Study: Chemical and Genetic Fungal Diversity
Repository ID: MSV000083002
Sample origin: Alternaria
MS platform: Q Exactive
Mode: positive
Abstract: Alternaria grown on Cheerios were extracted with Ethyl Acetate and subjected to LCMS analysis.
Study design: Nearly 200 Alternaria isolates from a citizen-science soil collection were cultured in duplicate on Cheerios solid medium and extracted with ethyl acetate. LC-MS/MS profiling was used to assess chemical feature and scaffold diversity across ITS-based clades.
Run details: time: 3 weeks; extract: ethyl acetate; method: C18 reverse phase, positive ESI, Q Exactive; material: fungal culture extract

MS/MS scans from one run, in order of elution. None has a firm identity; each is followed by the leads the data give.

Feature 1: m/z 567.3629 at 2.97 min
202.107 (rel. 100) [C9H16NO4+] | 567.362 (rel. 69) [C30H51N2O8+ (precursor)] | 485.284 (rel. 34) [C24H41N2O8+ loss of C6H10] | 84.081 (rel. 18) [C5H10N+] | 123.117 (rel. 17) | 324.216 (rel. 11) [C18H30NO4+] |
228.122 (rel. 8) [C11H18NO4+] | 145.049 (rel. 7) [C6H9O4+] | 166.159 (rel. 7) [C11H20N+] | 486.289 (rel. 7)
Call: Ion C30H51N2O8+, likely [M+H]+ of C30H50N2O8; structure open. (p = 0.89)

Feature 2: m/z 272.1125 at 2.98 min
244.117 (rel. 100) [C11H18NO5+ loss of CO] | 226.107 (rel. 86) [C11H16NO4+ loss of CH2O2] | 163.072 (rel. 45) | 272.112 (rel. 20) [C12H18NO6+ (precursor)] | 195.098 (rel. 19) | 128.070 (rel. 12) [C6H10NO2+] |
184.096 (rel. 9) [C9H14NO3+ loss of C3H4O3] | 86.060 (rel. 8) [C4H8NO+] | 138.091 (rel. 7) [C8H12NO+] | 245.121 (rel. 6)
Call: Ion C12H18NO6+, likely [M+H]+ of C12H17NO6; structure open. This scan alone may not settle the call. (p = 0.73)

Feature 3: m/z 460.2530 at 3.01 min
216.123 (rel. 100) [C10H18NO4+] | 246.133 (rel. 93) [C11H20NO5+] | 460.253 (rel. 63) [C22H38NO9+ (precursor)] | 123.117 (rel. 48) | 159.065 (rel. 21) [C7H11O4+] | 189.075 (rel. 17) [C8H13O5+] |
81.070 (rel. 16) [C6H9+] | 102.091 (rel. 14) [C5H12NO+] | 84.081 (rel. 13) [C5H10N+] | 115.039 (rel. 10) [C5H7O3+]
Call: Tentative composition C22H38NO9+. (p = 0.87)

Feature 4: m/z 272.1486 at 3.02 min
219.101 (rel. 100) [C13H15O3+ loss of 2 H2O + NH3] | 173.096 (rel. 56) [C12H13O+ loss of CH9NO4] | 131.049 (rel. 45) [C9H7O+] | 165.088 (rel. 38) | 195.098 (rel. 10) | 177.054 (rel. 10) [C10H9O3+ loss of C3H13NO2] |
244.117 (rel. 9) [C11H18NO5+ loss of C2H4] | 226.107 (rel. 8) [C11H16NO4+ loss of C2H6O] | 220.104 (rel. 8) | 163.072 (rel. 5)
Call: Ion C13H22NO5+, likely [M+NH4]+ of C13H18O5; structure open. (p = 0.78).
Possible structures for C13H18O5 [M+NH4]+ (probability): Stachyline E, CC(C)(O)C(O)COc1ccc(CC(=O)O)cc1 (0.19); not listed (0.81)

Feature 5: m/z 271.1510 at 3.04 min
165.088 (rel. 100) [C6H9N6+] | 195.098 (rel. 28) [C7H11N6O+ loss of C3H8O2] | 219.101 (rel. 11) | 173.096 (rel. 6) | 131.049 (rel. 5) | 166.092 (rel. 3)
Call: Tentative composition C10H19N6O3+. Another ion of the same compound would help confirm this. (p = 0.88)

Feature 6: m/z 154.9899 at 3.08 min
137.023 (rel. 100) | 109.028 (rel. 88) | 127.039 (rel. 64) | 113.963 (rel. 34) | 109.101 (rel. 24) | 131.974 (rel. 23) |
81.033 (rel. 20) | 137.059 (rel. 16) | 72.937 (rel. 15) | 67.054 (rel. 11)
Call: Likely iron adduct ion: FeC4H7N2O+. This scan alone may not settle the call. (p = 0.91)

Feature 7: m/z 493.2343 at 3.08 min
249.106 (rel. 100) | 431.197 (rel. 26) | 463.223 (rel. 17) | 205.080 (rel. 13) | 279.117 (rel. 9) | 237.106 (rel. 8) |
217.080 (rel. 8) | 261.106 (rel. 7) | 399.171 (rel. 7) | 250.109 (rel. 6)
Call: Losses from the precursor: CH2O to 463.223.

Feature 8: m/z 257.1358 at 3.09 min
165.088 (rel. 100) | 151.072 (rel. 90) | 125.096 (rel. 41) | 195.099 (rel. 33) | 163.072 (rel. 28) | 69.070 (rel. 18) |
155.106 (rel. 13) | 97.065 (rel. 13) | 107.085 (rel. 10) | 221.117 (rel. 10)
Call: Small ions: 107.085 C8H11+, 69.070 C5H9+.

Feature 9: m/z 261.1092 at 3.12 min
261.109 (rel. 100) [C13H18NaO4+ (precursor)] | 121.065 (rel. 16) [C8H9O+] | 177.091 (rel. 6) [C11H13O2+ loss of C2H5NaO2] | 205.085 (rel. 6) [C12H13O3+ loss of CH5NaO] | 242.175 (rel. 4) | 125.023 (rel. 4) [C6H5O3+] |
138.091 (rel. 3) | 71.049 (rel. 3) [C4H7O+] | 86.060 (rel. 3) | 97.028 (rel. 3) [C5H5O2+]
Call: Tentative composition C13H18NaO4+. Another ion of the same compound would help confirm this. (p = 0.84)

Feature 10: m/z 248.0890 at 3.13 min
248.089 (rel. 100) [C11H15NNaO4+ (precursor)] | 86.060 (rel. 75) [C4H8NO+] | 87.044 (rel. 17) [C4H7O2+] | 144.044 (rel. 16) [C9H6NO+] | 188.070 (rel. 13) [C11H10NO2+ loss of H5NaO2] | 159.091 (rel. 12) |
201.102 (rel. 8) | 230.044 (rel. 8) | 58.065 (rel. 8) [C3H8N+] | 146.060 (rel. 7) [C9H8NO+]
Call: Ion C11H15NNaO4+, likely [M+Na]+ of C11H15NO4; structure open. This scan alone may not settle the call. (p = 0.71)

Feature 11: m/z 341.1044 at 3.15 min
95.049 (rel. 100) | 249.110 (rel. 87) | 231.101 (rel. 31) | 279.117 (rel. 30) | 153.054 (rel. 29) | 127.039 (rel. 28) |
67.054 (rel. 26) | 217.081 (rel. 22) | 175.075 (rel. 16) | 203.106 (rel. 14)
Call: Small ions: 153.054 C8H9O3+, 127.039 C6H7O3+, 95.049 C6H7O+, 67.054 C5H7+.

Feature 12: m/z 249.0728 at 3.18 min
249.073 (rel. 100) [C11H14NaO5+ (precursor)] | 86.060 (rel. 16) | 153.054 (rel. 8) [C8H9O3+ loss of C3H5NaO2] | 95.049 (rel. 6) [C6H7O+] | 87.044 (rel. 4) [C4H7O2+] | 137.060 (rel. 4) [C8H9O2+] |
95.085 (rel. 4) [C7H11+] | 147.044 (rel. 4) [C9H7O2+] | 58.065 (rel. 3) | 203.105 (rel. 3)
Call: Tentative composition C11H14NaO5+. (p = 0.59)

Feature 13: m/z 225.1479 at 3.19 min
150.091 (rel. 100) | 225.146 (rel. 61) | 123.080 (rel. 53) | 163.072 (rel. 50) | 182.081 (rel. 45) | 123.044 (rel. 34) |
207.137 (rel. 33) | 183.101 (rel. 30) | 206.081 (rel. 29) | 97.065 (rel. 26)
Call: Losses from the precursor: H2O to 207.137, C3H6 to 183.101. Small ions: 150.091 C9H12NO+, 123.080 C8H11O+, 123.044 C7H7O2+, 97.065 C6H9O+.

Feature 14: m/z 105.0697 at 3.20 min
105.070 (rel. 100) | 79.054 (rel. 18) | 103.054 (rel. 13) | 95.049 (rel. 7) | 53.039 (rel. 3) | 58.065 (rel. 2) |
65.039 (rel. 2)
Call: Composition C8H9+; not identified further.

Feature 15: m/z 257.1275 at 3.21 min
257.128 (rel. 100) [C15H17N2O2+ (precursor)] | 229.133 (rel. 57) [C14H17N2O+ loss of CO] | 144.080 (rel. 45) [C10H10N+] | 186.127 (rel. 44) [C13H16N+ loss of C2HNO2] | 105.070 (rel. 12) [C8H9+] | 223.132 (rel. 10) |
137.096 (rel. 8) [C9H13O+] | 123.080 (rel. 7) [C8H11O+] | 86.096 (rel. 6) [C5H12N+] | 163.072 (rel. 6)
Call: Tentative composition C15H17N2O2+. This scan alone may not settle the call. (p = 0.86)

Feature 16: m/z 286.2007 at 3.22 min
113.059 (rel. 100) [C6H9O2+] | 163.072 (rel. 36) | 223.132 (rel. 34) [C13H19O3+ loss of C2H9NO] | 137.096 (rel. 19) [C9H13O+] | 286.201 (rel. 19) [C15H28NO4+ (precursor)] | 130.065 (rel. 14) |
151.072 (rel. 11) | 123.080 (rel. 10) [C8H11O+] | 72.081 (rel. 10) | 181.083 (rel. 9)
Call: Tentative composition C15H28NO4+. (p = 0.63)

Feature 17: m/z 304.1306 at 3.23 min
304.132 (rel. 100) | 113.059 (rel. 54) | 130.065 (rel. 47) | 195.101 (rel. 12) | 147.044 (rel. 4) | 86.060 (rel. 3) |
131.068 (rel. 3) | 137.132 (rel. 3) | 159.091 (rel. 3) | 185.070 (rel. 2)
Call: Tentative formulas, best first: C12H22N3O4S+ (82% of fragment height). The first would be C12H21N3O4S as [M+H]+. If C12H22N3O4S+: fragment formulas: 195.101 C11H15O3+, 159.091 C10H11N2+, 147.044 C9H7O2+, 137.132 C10H17+, 130.065 C9H8N+, 113.059 C6H9O2+, 86.060 C4H8NO+.

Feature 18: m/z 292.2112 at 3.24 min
100.075 (rel. 100) [C5H10NO+] | 257.080 (rel. 23) | 59.049 (rel. 15) [C3H7O+] | 123.117 (rel. 11) | 143.094 (rel. 9) | 202.107 (rel. 9) |
275.090 (rel. 8) | 136.062 (rel. 7) | 58.065 (rel. 7) [C3H8N+] | 81.070 (rel. 6) [C6H9+]
Call: Tentative composition C14H30NO5+. (p = 0.58)

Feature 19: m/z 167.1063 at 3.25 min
84.959 (rel. 100) | 121.101 (rel. 70) | 167.106 (rel. 66) [C10H15O2+ (precursor)] | 79.054 (rel. 48) [C6H7+ loss of C4H8O2] | 107.085 (rel. 47) [C8H11+ loss of C2H4O2] | 125.059 (rel. 47) [C7H9O2+ loss of C3H6] |
93.070 (rel. 36) [C7H9+ loss of C3H6O2] | 102.970 (rel. 28) | 149.096 (rel. 26) [C10H13O+ loss of H2O] | 81.070 (rel. 20) [C6H9+ loss of C4H6O2]
Call: Ion C10H15O2+, likely [M+H]+ of C10H14O2; structure open. (p = 0.75).
Possible structures for C10H14O2 [M+H]+ (probability): Perillic acid, C=C(C)C1CC=C(C(=O)O)CC1 (0.20); myrtenic acid, CC1(C)C2CC=C(C(=O)O)C1C2 (0.06); not listed (0.74)

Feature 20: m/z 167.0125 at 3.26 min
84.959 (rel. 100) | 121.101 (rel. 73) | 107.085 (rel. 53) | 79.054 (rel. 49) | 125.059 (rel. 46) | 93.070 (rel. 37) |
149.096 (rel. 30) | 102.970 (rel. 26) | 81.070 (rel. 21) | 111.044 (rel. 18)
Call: Likely inorganic or metal-containing ion. This scan alone may not settle the call. (p = 0.78)

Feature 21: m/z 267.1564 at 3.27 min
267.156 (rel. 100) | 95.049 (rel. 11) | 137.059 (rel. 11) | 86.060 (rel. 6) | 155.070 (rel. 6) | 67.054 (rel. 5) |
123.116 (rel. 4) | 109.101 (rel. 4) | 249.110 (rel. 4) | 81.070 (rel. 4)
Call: Small ions: 109.101 C8H13+, 86.060 C4H8NO+, 81.070 C6H9+, 67.054 C5H7+.

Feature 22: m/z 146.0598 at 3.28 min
118.065 (rel. 100) [C8H8N+ loss of CO] | 146.060 (rel. 66) [C9H8NO+ (precursor)] | 122.019 (rel. 9) | 91.054 (rel. 8) [C7H7+ loss of C2HNO] | 119.085 (rel. 6) | 105.070 (rel. 6) |
119.068 (rel. 6) | 117.070 (rel. 4) | 123.964 (rel. 4)
Call: Composition C9H8NO+; not identified further. Likely class: Indoles and derivatives. This scan alone may not settle the call. (p = 0.98)

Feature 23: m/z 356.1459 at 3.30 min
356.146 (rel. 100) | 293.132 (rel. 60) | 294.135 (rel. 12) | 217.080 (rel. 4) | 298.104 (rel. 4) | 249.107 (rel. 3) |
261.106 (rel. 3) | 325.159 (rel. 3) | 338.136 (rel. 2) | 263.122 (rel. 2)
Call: Tentative composition C18H23NNaO5+. Another ion of the same compound would help confirm this.

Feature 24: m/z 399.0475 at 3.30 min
399.047 (rel. 100) [C15H18Cl2N2NaO5+ (precursor)] | 339.027 (rel. 50) [C13H14Cl2N2NaO3+ loss of C2H4O2] | 355.244 (rel. 11) | 305.171 (rel. 6) | 335.181 (rel. 5) | 367.208 (rel. 5) |
340.029 (rel. 4) | 151.073 (rel. 4) [C7H12NaO2+] | 303.027 (rel. 4) [C10H14Cl2N2NaO3+ loss of C5H4O2] | 299.100 (rel. 2) [C14H16N2NaO4+ loss of CH2Cl2O]
Call: Ion C15H18Cl2N2NaO5+, likely [M+Na]+ of C15H18Cl2N2O5; structure open. Another ion of the same compound would help confirm this. (p = 0.74)

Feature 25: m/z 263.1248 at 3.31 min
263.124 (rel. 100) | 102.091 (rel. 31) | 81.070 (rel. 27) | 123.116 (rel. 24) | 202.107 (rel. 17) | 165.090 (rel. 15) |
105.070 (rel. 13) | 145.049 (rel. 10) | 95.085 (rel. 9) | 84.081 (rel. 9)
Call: Small ions: 145.049 C6H9O4+, 105.070 C8H9+, 102.091 C5H12NO+, 95.085 C7H11+, 84.081 C5H10N+, 81.070 C6H9+.

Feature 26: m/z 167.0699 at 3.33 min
167.070 (rel. 100) [C9H11O3+ (precursor)] | 84.959 (rel. 27) | 121.101 (rel. 20) | 79.054 (rel. 15) [C6H7+ loss of C3H4O3] | 125.059 (rel. 14) [C7H9O2+ loss of C2H2O] | 93.070 (rel. 13) [C7H9+ loss of C2H2O3] |
107.085 (rel. 11) | 149.096 (rel. 8) | 102.970 (rel. 7) | 81.070 (rel. 7) [C6H9+ loss of C3H2O3]
Call: Ion C9H11O3+, likely [M+H]+ of C9H10O3; structure open. (p = 0.73)

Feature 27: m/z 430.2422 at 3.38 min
216.122 (rel. 100) [C10H18NO4+] | 430.242 (rel. 29) [C21H36NO8+ (precursor)] | 123.116 (rel. 26) | 159.065 (rel. 24) [C7H11O4+ (piece *CCOC(=O)CCC(=O)OC)] | 115.039 (rel. 12) [C5H7O3+ (piece *C(=O)CCC(=O)OC)] | 81.070 (rel. 9) [C6H9+] |
102.091 (rel. 8) [C5H12NO+] | 84.081 (rel. 6) [C5H10N+ tetrahydropyridinium (piperidine type)] | 217.126 (rel. 6) | 176.091 (rel. 5) [C7H14NO4+]
Call: Likely COC(=O)CCC(=O)OCCN1C(C)(C)CC(OC(=O)CCC(=O)OC)CC1(C)C (C21H35NO8, [M+H]+). (p = 0.78).
Possible structures for C21H35NO8 [M+H]+ (probability): COC(=O)CCC(=O)OCCN1C(C)(C)CC(OC(=O)CCC(=O)OC)CC1(C)C (0.78); not listed (0.22)

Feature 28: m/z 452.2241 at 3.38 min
298.200 (rel. 100) [C16H28NO4+] | 84.081 (rel. 56) [C5H10N+] | 452.225 (rel. 31) [C21H35NNaO8+ (precursor)] | 166.159 (rel. 31) [C11H20N+] | 123.116 (rel. 19) | 299.204 (rel. 10) |
110.096 (rel. 4) [C7H12N+]
Call: Tentatively COC(=O)CCC(=O)OCCN1C(C)(C)CC(OC(=O)CCC(=O)OC)CC1(C)C (C21H35NO8, [M+Na]+). (p = 0.52).
Possible structures for C21H35NO8 [M+Na]+ (probability): COC(=O)CCC(=O)OCCN1C(C)(C)CC(OC(=O)CCC(=O)OC)CC1(C)C (0.52); not listed (0.48)

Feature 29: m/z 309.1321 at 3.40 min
99.080 (rel. 100) [C6H11O+] | 81.070 (rel. 57) [C6H9+] | 123.044 (rel. 39) [C7H7O2+] | 309.131 (rel. 33) [C16H21O6+ (precursor)] | 169.049 (rel. 25) [C8H9O4+] | 167.033 (rel. 17) [C8H7O4+] |
195.028 (rel. 11) [C9H7O5+] | 141.091 (rel. 11) [C8H13O2+] | 95.085 (rel. 10) [C7H11+] | 193.049 (rel. 10) [C10H9O4+]
Call: Tentatively 11-Hydroxycurvularin, CC1CCCC(O)CC(=O)c2c(O)cc(O)cc2CC(=O)O1 (C16H20O6, [M+H]+). (p = 0.68).
Possible structures for C16H20O6 [M+H]+ (probability): 11-Hydroxycurvularin, CC1CCCC(O)CC(=O)c2c(O)cc(O)cc2CC(=O)O1 (0.68); Curvulone C, CC1CCCC(CC(=O)c2c(O)cc(O)cc2CC(=O)O)O1 (0.09); Sumalactone D, CC(O)C1CCCCC(=O)c2c(O)cc(O)cc2CC(=O)O1 (0.04); not listed (0.19)

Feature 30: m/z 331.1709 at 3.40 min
163.072 (rel. 100) [C6H7N6+] | 177.088 (rel. 45) [C7H9N6+] | 144.080 (rel. 38) | 207.098 (rel. 31) | 225.109 (rel. 8) [C8H13N6O2+] | 239.124 (rel. 6) [C9H15N6O2+ loss of C3H8O3] |
172.075 (rel. 6) | 171.091 (rel. 5) | 145.084 (rel. 5) | 156.080 (rel. 5)
Call: Tentative composition C12H23N6O5+. (p = 0.78).
Possible structures (probability): COCN(COC)c1nc(NC=O)nc(N(COC)COC)n1 as [M+H]+ (0.08); COCN(CO)c1nc(N(CO)COC)nc(N(CO)COC)n1 as [M+H-H2O]+ (0.06); COCN(CO)c1nc(N(CO)CO)nc(N(COC)COC)n1 as [M+H-H2O]+ (0.03); not listed (0.83)

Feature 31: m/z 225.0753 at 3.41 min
225.075 (rel. 100) [C11H13O5+ (precursor)] | 163.072 (rel. 34) | 181.085 (rel. 15) [C10H13O3+ loss of CO2] | 207.101 (rel. 15) | 179.070 (rel. 12) [C10H11O3+ loss of CH2O2] | 123.080 (rel. 11) [C8H11O+] |
151.075 (rel. 9) [C9H11O2+ loss of C2H2O3] | 125.059 (rel. 8) [C7H9O2+] | 107.085 (rel. 7) [C8H11+] | 95.085 (rel. 6) [C7H11+]
Call: Composition C11H13O5+; not identified further. (p = 0.96).
Possible structures for C11H12O5 [M+H]+ (probability): Spiromassaritone, C=C1OC(=O)C23C(O)C(=O)CC(OC12)C3C (0.12); 3-[4-[(E)-but-1-enyl]-2,5-dioxofuran-3-yl]propanoic acid, CCC=CC1=C(CCC(=O)O)C(=O)OC1=O (0.06); Convolvulopyrone, COc1cc(C=C(C)C(=O)O)oc(=O)c1C (0.05); not listed (0.77)

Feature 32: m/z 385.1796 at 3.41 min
261.106 (rel. 100) [C8H15N5O5+•] | 337.158 (rel. 33) [C12H22N6NaO4+ loss of CH4O2] | 323.143 (rel. 19) [C11H20N6NaO4+ loss of C2H6O2] | 262.109 (rel. 5)
Call: Tentative composition C13H26N6NaO6+. (p = 0.67).
Possible structures for C13H26N6O6 [M+Na]+ (probability): COCN(COC)c1nc(N(CO)CO)nc(N(COC)COC)n1 (0.32); COCN(CO)c1nc(N(CO)COC)nc(N(COC)COC)n1 (0.12); not listed (0.56)

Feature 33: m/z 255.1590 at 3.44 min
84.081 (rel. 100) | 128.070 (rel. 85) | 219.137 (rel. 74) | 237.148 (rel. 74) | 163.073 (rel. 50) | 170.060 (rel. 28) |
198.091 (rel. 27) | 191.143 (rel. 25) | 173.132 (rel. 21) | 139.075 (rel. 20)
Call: Losses from the precursor: H2O to 237.148, 2 H2O to 219.137, CH2O2 + H2O to 191.143. Small ions: 84.081 C5H10N+.

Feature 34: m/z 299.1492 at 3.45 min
135.080 (rel. 100) [C9H11O+] | 69.033 (rel. 82) [C4H5O+] | 267.112 (rel. 61) | 107.085 (rel. 49) [C8H11+] | 129.054 (rel. 44) [C6H9O3+] | 83.049 (rel. 26) [C5H7O+] |
111.044 (rel. 26) [C6H7O2+] | 147.065 (rel. 21) [C6H11O4+] | 85.028 (rel. 20) [C4H5O2+] | 165.075 (rel. 14) [C6H13O5+]
Call: Tentative composition C15H23O6+. This scan alone may not settle the call. (p = 0.62)
